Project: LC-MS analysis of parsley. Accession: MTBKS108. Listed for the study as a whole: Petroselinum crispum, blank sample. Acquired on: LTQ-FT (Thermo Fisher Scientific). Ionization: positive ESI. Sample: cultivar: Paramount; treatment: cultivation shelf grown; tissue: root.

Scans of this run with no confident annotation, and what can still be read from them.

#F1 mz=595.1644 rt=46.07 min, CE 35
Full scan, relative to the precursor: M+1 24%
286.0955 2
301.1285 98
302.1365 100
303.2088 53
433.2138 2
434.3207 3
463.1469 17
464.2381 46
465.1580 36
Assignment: Best ion formula, uncertain: C27H31O15+. This scan alone may not settle the call. (p = 0.88).
Annotated peaks: m/z 463.1469 C19H27O13+; m/z 302.1365 C14H22O7+•; m/z 301.1285 C14H21O7+

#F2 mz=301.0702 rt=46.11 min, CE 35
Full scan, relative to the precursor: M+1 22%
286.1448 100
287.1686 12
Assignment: The ion is C16H13O6+. This scan alone may not settle the call. Some main peaks are unassigned, so the spectrum may be mixed.

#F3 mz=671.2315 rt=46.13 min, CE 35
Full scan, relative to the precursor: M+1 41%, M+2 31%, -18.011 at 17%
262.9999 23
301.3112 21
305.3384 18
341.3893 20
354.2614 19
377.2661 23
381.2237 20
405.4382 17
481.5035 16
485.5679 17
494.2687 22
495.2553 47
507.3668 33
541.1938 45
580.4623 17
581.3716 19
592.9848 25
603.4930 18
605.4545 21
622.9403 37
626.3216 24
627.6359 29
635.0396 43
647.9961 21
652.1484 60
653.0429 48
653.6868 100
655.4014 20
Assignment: Best ion formula, uncertain: C32H40NaO14+. Some main peaks are unassigned, so the spectrum may be mixed.

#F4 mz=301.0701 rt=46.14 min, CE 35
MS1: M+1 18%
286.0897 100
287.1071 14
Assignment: The ion is C16H13O6+. This scan alone may not settle the call. Some main peaks are unassigned, so the spectrum may be mixed.

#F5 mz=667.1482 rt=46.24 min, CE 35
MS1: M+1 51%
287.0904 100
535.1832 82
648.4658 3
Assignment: Tentative formulas, best first: C27H32NaO18+ 0.81; C29H31O18+ 0.18. The first would be C27H32O18 as [M+Na]+. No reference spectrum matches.

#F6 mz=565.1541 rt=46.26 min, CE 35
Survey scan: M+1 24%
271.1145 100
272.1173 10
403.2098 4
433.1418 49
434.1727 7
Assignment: Best ion formula, uncertain: C26H29O14+. This scan alone may not settle the call. Some main peaks are unassigned, so the spectrum may be mixed.

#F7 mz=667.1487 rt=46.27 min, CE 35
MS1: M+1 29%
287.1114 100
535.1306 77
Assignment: Tentative formulas, best first: C29H31O18+ 0.51; C27H32NaO18+ 0.16. The first would be C29H30O18 as [M+H]+. If C29H31O18+: fragment formulas: 535.1306 C21H27O16+, 287.1114 C13H19O7+. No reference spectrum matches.

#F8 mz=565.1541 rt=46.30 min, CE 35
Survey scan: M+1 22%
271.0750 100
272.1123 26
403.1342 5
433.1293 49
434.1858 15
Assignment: Best ion formula, uncertain: C26H29O14+. This scan alone may not settle the call. (p = 0.89).
Annotated peaks: m/z 433.1293 C25H21O7+; m/z 271.0750 C19H11O2+
